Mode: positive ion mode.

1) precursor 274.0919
  55.0180(12) <C3H3O+>
  57.0700(24) <C4H9+>
  60.0446(27) <C2H6NO+>
  70.0650(36) <C4H8N+>
  80.0792(12)
  85.0289(15) <C4H5O2+>
  86.9393(17)
  88.0754(27) <C4H10NO+>
  106.0856(15) <C4H12NO2+>
  112.9164(14)
  121.0282(100) <C7H5O2+>
  122.0594(23) <C7H8NO+>
  150.0544(19) <C8H8NO2+>
  151.0380(30) <C8H7O3+>
  167.0339(40) <C8H7O4+>
  197.0441(35) <C9H9O5+ (C2H7NO2 lost)>
  214.0726(17)
  274.0916(44) <precursor>
-> [M+H-H2O]+ of C11H17NO8; a weak lead is 5-N-Acetyl-2-deoxy-2,3-didehydro-neuraminic acid, CC(=O)NC1C(O)C=C(C(=O)O)OC1C(O)C(O)CO or something close to it. Class: Carboxylic acids and derivatives. Retention time: 6.7 min.
Chance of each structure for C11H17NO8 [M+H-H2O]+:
- 39% 5-N-Acetyl-2-deoxy-2,3-didehydro-neuraminic acid, CC(=O)NC1C(O)C=C(C(=O)O)OC1C(O)C(O)CO
- 4% CC(=O)NC1C2CC(O)(OC1C(O)C(O)CO)C(=O)O2
- 57% something else

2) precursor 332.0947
  56.9192(5)
  76.0977(7)
  91.0613(10)
  101.0832(8)
  203.1273(9)
  259.1894(10)
  314.0846(72) <C11H17NNaO8+ (H2O lost)>
  324.1416(8)
  332.0943(100) <precursor>
-> Best ion formula, uncertain: C11H19NNaO9+. Retention time: 8.1 min.
Chance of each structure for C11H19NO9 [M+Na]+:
- 47% N-acetylneuraminate, CC(=O)NC1C(O)CC(O)(C(=O)O)OC1C(O)C(O)CO
- 53% something else

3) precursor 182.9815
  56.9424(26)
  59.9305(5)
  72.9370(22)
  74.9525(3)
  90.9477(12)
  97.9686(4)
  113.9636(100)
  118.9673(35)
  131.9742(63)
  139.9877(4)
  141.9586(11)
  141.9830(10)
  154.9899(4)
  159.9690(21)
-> Reads as inorganic or metal-containing ion. Retention time: 8.7 min.

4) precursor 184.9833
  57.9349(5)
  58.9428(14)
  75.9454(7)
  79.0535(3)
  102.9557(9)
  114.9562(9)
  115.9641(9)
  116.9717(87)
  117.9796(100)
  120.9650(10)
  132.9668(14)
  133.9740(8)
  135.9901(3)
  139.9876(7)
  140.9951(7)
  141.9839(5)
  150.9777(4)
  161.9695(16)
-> Reads as inorganic or metal-containing ion. Retention time: 8.7 min.

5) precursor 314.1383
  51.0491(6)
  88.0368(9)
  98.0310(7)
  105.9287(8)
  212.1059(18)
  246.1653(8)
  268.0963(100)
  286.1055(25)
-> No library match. Candidate ion formulas, none certain: C18H20NO4+ (30% of fragment height). Precursor loses C2H6O to 268.0963. Retention time: 9.1 min.

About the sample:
Acquired on: Q Exactive
Sample: run type: blank
Data set: BAAT knockout mouse metabolome
Keywords: Mouse, bile acid, BAAT
